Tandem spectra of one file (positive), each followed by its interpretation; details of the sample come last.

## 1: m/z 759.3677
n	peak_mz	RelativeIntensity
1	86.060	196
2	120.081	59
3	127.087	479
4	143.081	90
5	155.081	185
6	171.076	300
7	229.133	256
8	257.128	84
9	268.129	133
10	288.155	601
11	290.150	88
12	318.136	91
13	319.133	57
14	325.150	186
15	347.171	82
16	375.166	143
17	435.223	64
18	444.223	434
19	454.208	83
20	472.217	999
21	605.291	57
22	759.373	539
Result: By mass alone: 171.076 C7H11N2O3+, 155.081 C7H11N2O2+, 143.081 C6H11N2O2+, 127.087 C6H11N2O+, 120.081 C8H10N+, 86.060 C4H8NO+. Candidate ion formulas, none certain: C34H55N4O15+, score 0.31. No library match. Eluted at 237 s.

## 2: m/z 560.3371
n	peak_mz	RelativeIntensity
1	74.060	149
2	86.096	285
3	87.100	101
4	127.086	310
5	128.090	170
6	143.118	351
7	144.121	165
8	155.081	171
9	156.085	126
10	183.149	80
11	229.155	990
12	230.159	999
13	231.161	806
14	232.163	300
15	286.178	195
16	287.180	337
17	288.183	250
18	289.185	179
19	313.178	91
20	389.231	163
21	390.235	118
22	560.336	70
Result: By mass alone: 155.081 C7H11N2O2+, 143.118 C7H15N2O+, 127.086 C6H11N2O+, 86.096 C5H12N+, 74.060 C3H8NO+. Possible markers: 86.096 (leucine or isoleucine immonium). No confident formula. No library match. Eluted at 243 s.

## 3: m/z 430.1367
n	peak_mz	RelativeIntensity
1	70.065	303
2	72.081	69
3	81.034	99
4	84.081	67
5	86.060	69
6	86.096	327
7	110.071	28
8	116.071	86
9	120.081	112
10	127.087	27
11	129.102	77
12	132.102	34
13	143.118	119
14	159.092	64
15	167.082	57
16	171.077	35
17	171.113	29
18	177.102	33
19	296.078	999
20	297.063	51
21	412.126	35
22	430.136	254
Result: [M+H]+ of C19H19N5O7; best candidate, uncertain: O=c1[nH]c(=O)c2nc(-c3c[nH]c4ccccc34)c(=O)n(CC(O)C(O)C(O)CO)c2[nH]1. Estimated probability 0.52. Eluted at 235 s.
Chance of each structure for C19H19N5O7 [M+H]+: O=c1[nH]c(=O)c2nc(-c3c[nH]c4ccccc34)c(=O)n(CC(O)C(O)C(O)CO)c2[nH]1 (0.52); none of these (0.48)
Annotated peaks: m/z 430.136 precursor; m/z 297.063 C14H9N4O4+; m/z 296.078 C14H10N5O3+; m/z 167.082 C8H11N2O2+; m/z 159.092 C10H11N2+; m/z 129.102 C6H13N2O+; m/z 120.081 C8H10N+; m/z 116.071 C5H10NO2+; m/z 86.096 C5H12N+; m/z 86.060 C4H8NO+; m/z 84.081 C5H10N+; m/z 81.034 C5H5O+; m/z 72.081 C4H10N+; m/z 70.065 C4H8N+

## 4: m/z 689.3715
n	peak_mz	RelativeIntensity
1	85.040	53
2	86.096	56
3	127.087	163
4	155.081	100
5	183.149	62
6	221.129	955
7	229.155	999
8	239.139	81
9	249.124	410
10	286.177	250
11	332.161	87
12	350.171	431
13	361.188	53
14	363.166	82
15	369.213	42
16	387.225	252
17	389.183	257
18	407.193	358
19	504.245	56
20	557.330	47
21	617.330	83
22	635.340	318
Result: C30H53N6O12+; most likely C30H52N6O12 as [M+H]+. No structure assigned. This scan alone may not settle the call. Estimated probability 0.82. Eluted at 243 s.
Annotated peaks: m/z 635.340 C30H47N6O9+ (loss of 3 H2O); m/z 557.330 C25H45N6O8+; m/z 504.245 C23H38NO11+; m/z 407.193 C19H27N4O6+; m/z 389.183 C21H27NO6+•; m/z 387.225 C17H31N4O6+; m/z 361.188 C18H25N4O4+; m/z 350.171 C17H24N3O5+; m/z 332.161 C17H22N3O4+; m/z 286.177 C13H24N3O4+; m/z 249.124 C13H17N2O3+; m/z 239.139 C12H19N2O3+; m/z 229.155 C11H21N2O3+; m/z 221.129 C12H17N2O2+; m/z 183.149 C10H19N2O+; m/z 155.081 C7H11N2O2+; m/z 127.087 C6H11N2O+; m/z 86.096 C5H12N+; m/z 85.040 C3H5N2O+

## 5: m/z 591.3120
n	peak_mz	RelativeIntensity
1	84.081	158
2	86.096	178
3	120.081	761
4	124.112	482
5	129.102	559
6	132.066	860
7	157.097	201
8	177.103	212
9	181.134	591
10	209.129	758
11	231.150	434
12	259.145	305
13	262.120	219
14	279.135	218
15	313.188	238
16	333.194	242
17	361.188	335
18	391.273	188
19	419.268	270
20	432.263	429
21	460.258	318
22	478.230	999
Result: By mass alone: 157.097 C7H13N2O2+, 132.066 C5H10NO3+, 129.102 C6H13N2O+, 124.112 C8H14N+, 120.081 C8H10N+, 86.096 C5H12N+, 84.081 C5H10N+. Possible markers: 120.081 (phenylalanine immonium), 86.096 (leucine or isoleucine immonium), 84.081 (lysine or pipecolate immonium). Candidate ion formulas, none certain: C26H44N6NaO8+, score 0.09. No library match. Eluted at 241 s.

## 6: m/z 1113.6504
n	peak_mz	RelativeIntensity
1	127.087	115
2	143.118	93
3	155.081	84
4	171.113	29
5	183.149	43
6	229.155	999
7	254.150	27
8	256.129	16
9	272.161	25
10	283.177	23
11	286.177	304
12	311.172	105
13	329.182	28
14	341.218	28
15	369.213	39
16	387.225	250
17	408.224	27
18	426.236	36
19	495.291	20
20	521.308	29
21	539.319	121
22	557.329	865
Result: Possibly a dimer of the ion at 557.329. By mass alone: 155.081 C7H11N2O2+, 143.118 C7H15N2O+, 127.087 C6H11N2O+. No confident formula. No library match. Eluted at 243 s.

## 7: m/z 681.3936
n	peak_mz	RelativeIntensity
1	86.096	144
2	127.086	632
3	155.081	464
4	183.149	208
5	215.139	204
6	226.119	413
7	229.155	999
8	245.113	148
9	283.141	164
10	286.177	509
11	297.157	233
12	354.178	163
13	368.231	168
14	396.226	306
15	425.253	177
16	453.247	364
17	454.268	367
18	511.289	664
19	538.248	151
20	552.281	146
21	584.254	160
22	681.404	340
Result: By mass alone: 155.081 C7H11N2O2+, 127.086 C6H11N2O+, 86.096 C5H12N+. No confident formula. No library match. Eluted at 237 s.

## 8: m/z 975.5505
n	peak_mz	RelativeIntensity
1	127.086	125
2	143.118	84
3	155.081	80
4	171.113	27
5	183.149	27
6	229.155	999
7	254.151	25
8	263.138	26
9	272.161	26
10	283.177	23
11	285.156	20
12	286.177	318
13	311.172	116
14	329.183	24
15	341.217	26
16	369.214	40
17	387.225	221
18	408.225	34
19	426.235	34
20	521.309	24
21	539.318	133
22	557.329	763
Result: Tentative composition C44H76N10NaO13+. Another ion of the same compound would help confirm this. Estimated probability 0.57. Eluted at 243 s.
Annotated peaks: m/z 229.155 C11H21N2O3+; m/z 155.081 C7H11N2O2+; m/z 143.118 C7H15N2O+; m/z 127.086 C6H11N2O+

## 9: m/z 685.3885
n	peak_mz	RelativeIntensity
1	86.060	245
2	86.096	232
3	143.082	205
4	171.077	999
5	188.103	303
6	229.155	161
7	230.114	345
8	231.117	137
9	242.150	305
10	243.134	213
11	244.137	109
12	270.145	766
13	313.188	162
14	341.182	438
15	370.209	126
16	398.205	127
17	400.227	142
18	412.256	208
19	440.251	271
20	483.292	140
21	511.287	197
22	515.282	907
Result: C30H53N8O10+; most likely C30H52N8O10 as [M+H]+. No structure assigned. Estimated probability 0.79. Eluted at 238 s.
Annotated peaks: m/z 515.282 C22H39N6O8+; m/z 511.287 C23H39N6O7+; m/z 412.256 C19H34N5O5+; m/z 398.205 C17H28N5O6+; m/z 242.150 C11H20N3O3+; m/z 230.114 C9H16N3O4+; m/z 229.155 C11H21N2O3+; m/z 188.103 C7H14N3O3+; m/z 171.077 C7H11N2O3+; m/z 143.082 C6H11N2O2+; m/z 86.096 C5H12N+; m/z 86.060 C4H8NO+

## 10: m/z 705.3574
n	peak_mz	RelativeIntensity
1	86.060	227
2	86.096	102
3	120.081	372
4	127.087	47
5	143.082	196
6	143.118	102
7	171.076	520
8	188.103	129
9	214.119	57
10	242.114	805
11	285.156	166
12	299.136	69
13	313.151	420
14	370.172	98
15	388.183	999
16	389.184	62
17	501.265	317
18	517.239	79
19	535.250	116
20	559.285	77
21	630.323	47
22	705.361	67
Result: Tentative composition C32H49N8O10+. Estimated probability 0.81. Eluted at 241 s.
Annotated peaks: m/z 705.361 precursor; m/z 630.323 C30H44N7O8+ (loss of C2H5NO2); m/z 535.250 C24H35N6O8+; m/z 517.239 C24H33N6O7+; m/z 501.265 C21H37N6O8+; m/z 388.183 C15H26N5O7+; m/z 242.114 C10H16N3O4+; m/z 214.119 C9H16N3O3+; m/z 188.103 C7H14N3O3+; m/z 171.076 C7H11N2O3+; m/z 143.118 C7H15N2O+; m/z 143.082 C6H11N2O2+; m/z 127.087 C6H11N2O+; m/z 120.081 C8H10N+; m/z 86.096 C5H12N+; m/z 86.060 C4H8NO+

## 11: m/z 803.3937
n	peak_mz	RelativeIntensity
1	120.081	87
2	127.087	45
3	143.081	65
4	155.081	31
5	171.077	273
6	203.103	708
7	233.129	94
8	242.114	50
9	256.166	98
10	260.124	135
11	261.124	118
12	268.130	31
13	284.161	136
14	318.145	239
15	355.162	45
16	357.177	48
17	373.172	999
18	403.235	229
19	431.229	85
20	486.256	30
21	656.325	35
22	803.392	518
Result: By mass alone: 171.077 C7H11N2O3+, 143.081 C6H11N2O2+, 120.081 C8H10N+. No confident formula. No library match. Eluted at 238 s.

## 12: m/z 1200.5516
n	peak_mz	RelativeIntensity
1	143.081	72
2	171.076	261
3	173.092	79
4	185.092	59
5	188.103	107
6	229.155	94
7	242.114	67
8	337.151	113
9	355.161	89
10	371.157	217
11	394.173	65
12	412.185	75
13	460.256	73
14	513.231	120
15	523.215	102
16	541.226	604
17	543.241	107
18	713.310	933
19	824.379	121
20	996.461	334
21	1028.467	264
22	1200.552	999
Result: By mass alone: 173.092 C7H13N2O3+, 171.076 C7H11N2O3+, 143.081 C6H11N2O2+. No confident formula. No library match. Eluted at 242 s.

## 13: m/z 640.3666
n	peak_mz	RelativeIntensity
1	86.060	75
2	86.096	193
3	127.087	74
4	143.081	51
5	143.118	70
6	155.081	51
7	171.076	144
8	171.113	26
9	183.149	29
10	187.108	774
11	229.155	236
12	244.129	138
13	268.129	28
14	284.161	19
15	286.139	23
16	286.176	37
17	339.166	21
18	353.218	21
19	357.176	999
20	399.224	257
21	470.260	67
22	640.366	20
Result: C29H50N7O9+; most likely C29H49N7O9 as [M+H]+. No structure assigned. This scan alone may not settle the call. Estimated probability 0.82. Eluted at 236 s.
Annotated peaks: m/z 640.366 precursor; m/z 470.260 C21H36N5O7+; m/z 399.224 C18H31N4O6+; m/z 357.176 C15H25N4O6+; m/z 244.129 C10H18N3O4+; m/z 229.155 C11H21N2O3+; m/z 187.108 C8H15N2O3+; m/z 171.076 C7H11N2O3+; m/z 155.081 C7H11N2O2+; m/z 143.118 C7H15N2O+; m/z 143.081 C6H11N2O2+; m/z 127.087 C6H11N2O+; m/z 86.096 C5H12N+; m/z 86.060 C4H8NO+

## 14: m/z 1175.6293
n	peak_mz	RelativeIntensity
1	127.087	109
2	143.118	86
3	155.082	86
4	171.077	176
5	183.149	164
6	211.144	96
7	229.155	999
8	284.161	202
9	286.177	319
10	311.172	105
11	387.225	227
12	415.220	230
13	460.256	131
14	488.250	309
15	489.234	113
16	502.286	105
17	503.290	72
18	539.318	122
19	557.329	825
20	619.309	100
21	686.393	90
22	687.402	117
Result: By mass alone: 171.077 C7H11N2O3+, 155.082 C7H11N2O2+, 143.118 C7H15N2O+, 127.087 C6H11N2O+. No confident formula. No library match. Eluted at 244 s.

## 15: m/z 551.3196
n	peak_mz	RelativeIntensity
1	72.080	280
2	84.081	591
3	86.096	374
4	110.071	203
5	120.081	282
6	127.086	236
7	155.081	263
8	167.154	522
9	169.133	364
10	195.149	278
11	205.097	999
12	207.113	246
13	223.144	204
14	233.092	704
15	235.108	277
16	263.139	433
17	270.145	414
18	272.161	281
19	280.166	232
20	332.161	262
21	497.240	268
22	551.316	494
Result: Tentative composition C26H43N6O7+. Another ion of the same compound would help confirm this. Estimated probability 0.73. Eluted at 237 s.
Annotated peaks: m/z 551.316 precursor; m/z 332.161 C17H22N3O4+; m/z 280.166 C14H22N3O3+; m/z 272.161 C12H22N3O4+; m/z 270.145 C12H20N3O4+; m/z 263.139 C14H19N2O3+; m/z 235.108 C12H15N2O3+; m/z 233.092 C12H13N2O3+; m/z 223.144 C12H19N2O2+; m/z 207.113 C11H15N2O2+; m/z 205.097 C11H13N2O2+; m/z 195.149 C11H19N2O+; m/z 169.133 C9H17N2O+; m/z 167.154 C10H19N2+; m/z 155.081 C7H11N2O2+; m/z 127.086 C6H11N2O+; m/z 120.081 C8H10N+; m/z 110.071 C5H8N3+; m/z 86.096 C5H12N+; m/z 84.081 C5H10N+; m/z 72.080 C4H10N+

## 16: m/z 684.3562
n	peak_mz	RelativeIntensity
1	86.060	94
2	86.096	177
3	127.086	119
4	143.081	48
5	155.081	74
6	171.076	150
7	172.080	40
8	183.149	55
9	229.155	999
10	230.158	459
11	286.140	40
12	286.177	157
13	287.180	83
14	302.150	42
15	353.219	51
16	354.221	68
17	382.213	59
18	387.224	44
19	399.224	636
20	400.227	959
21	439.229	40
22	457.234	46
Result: C30H50N7O11+; most likely C30H49N7O11 as [M+H]+. No structure assigned. Estimated probability 0.87. Eluted at 243 s.
Annotated peaks: m/z 457.234 C25H33N2O6+; m/z 399.224 C18H31N4O6+; m/z 387.224 C17H31N4O6+; m/z 382.213 C22H28N3O3+; m/z 354.221 C26H28N+; m/z 353.219 C17H29N4O4+; m/z 302.150 C16H20N3O3+; m/z 287.180 C22H23+; m/z 229.155 C11H21N2O3+; m/z 183.149 C10H19N2O+; m/z 171.076 C7H11N2O3+; m/z 155.081 C7H11N2O2+; m/z 143.081 C6H11N2O2+; m/z 127.086 C6H11N2O+; m/z 86.096 C5H12N+; m/z 86.060 C4H8NO+

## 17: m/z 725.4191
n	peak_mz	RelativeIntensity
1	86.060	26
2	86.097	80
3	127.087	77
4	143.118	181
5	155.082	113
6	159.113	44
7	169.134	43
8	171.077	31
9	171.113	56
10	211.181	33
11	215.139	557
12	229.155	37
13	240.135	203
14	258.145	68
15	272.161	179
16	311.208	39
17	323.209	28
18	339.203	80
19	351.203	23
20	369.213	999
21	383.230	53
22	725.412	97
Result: By mass alone: 171.113 C8H15N2O2+, 155.082 C7H11N2O2+, 143.118 C7H15N2O+, 127.087 C6H11N2O+, 86.097 C5H12N+. Candidate ion formulas, none certain: C32H61N4O14+, score 0.15. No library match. Eluted at 241 s.

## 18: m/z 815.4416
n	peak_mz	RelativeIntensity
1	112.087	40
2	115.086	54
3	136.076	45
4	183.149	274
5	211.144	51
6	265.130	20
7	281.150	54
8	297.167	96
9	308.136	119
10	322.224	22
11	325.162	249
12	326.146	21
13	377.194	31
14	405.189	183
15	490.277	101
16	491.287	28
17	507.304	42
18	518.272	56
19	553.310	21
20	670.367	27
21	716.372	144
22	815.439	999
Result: By mass alone: 136.076 C8H10NO+, 115.086 C5H11N2O+, 112.087 C5H10N3+. Possible markers: 136.076 (tyrosine immonium). No confident formula. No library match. Eluted at 241 s.

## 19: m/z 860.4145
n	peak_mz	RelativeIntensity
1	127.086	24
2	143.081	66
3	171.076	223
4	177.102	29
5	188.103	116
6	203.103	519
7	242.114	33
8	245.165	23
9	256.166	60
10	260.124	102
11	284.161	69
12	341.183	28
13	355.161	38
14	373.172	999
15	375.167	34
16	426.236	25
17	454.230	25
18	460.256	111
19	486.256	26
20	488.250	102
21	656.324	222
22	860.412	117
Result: C39H58N9O13+; most likely C39H57N9O13 as [M+H]+. No structure assigned. Likely class: Polypeptides. Estimated probability 0.90. Eluted at 243 s.
Annotated peaks: m/z 860.412 precursor; m/z 656.324 C28H46N7O11+; m/z 260.124 C10H18N3O5+; m/z 256.166 C12H22N3O3+; m/z 203.103 C8H15N2O4+; m/z 188.103 C7H14N3O3+; m/z 171.076 C7H11N2O3+; m/z 143.081 C6H11N2O2+

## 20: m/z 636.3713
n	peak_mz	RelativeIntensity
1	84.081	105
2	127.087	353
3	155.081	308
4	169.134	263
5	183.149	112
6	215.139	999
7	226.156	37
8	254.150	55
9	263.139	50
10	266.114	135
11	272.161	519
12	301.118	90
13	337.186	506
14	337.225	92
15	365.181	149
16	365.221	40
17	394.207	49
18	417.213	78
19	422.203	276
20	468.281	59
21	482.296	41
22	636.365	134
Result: Tentative composition C30H50N7O8+. Another ion of the same compound would help confirm this. Estimated probability 0.67. Eluted at 236 s.
Annotated peaks: m/z 636.365 precursor; m/z 482.296 C23H40N5O6+; m/z 468.281 C22H38N5O6+; m/z 422.203 C19H28N5O6+; m/z 417.213 C21H29N4O5+; m/z 394.207 C18H28N5O5+; m/z 365.181 C17H25N4O5+; m/z 301.118 C16H17N2O4+; m/z 272.161 C12H22N3O4+; m/z 266.114 C12H16N3O4+; m/z 263.139 C14H19N2O3+; m/z 254.150 C12H20N3O3+; m/z 215.139 C10H19N2O3+; m/z 183.149 C10H19N2O+; m/z 169.134 C9H17N2O+; m/z 155.081 C7H11N2O2+; m/z 127.087 C6H11N2O+; m/z 84.081 C5H10N+

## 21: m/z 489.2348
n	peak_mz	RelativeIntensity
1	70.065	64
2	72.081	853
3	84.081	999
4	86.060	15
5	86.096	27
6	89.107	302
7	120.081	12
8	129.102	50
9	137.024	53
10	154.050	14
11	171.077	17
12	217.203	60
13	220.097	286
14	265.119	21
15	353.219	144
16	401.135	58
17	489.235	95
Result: [M+H]+ of C24H32N4O7, probably Cepaciachelin, NCCCCNC(=O)C(CCCCNC(=O)c1cccc(O)c1O)NC(=O)c1cccc(O)c1O. Likely class: Benzene and substituted derivatives. Estimated probability 0.73. Eluted at 240 s.
Chance of each structure for C24H32N4O7 [M+H]+: Cepaciachelin, NCCCCNC(=O)C(CCCCNC(=O)c1cccc(O)c1O)NC(=O)c1cccc(O)c1O (0.73); none of these (0.27)
Annotated peaks: m/z 489.235 precursor; m/z 401.135 C20H21N2O7+ (*C(=O)C(CCCCNC(=O)c1cccc(O)c1O)NC(=O)c1cccc(O)c1O); m/z 353.219 C17H29N4O4+; m/z 220.097 C12H14NO3+; m/z 217.203 C10H25N4O+; m/z 137.024 C7H5O3+ (*C(=O)c1cccc(O)c1O); m/z 129.102 C6H13N2O+; m/z 89.107 C4H13N2+ (*NCCCCN); m/z 84.081 C5H10N+; m/z 72.081 C4H10N+ (*CCCCN); m/z 70.065 C4H8N+

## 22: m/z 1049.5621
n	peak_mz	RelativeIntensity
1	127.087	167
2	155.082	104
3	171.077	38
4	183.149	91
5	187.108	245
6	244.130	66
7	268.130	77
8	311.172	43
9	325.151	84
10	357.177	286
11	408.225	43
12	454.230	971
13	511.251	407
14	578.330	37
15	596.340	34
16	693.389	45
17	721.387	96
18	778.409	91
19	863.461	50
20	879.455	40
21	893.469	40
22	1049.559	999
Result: By mass alone: 155.082 C7H11N2O2+, 127.087 C6H11N2O+. No confident formula. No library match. Eluted at 236 s.

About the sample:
Sample origin: Burkholderia
MS platform: Orbitrap ID-X
Medium: 2S4G
Extract: butanol
Method: Orbitrap ID-X LC-MS/MS
Project: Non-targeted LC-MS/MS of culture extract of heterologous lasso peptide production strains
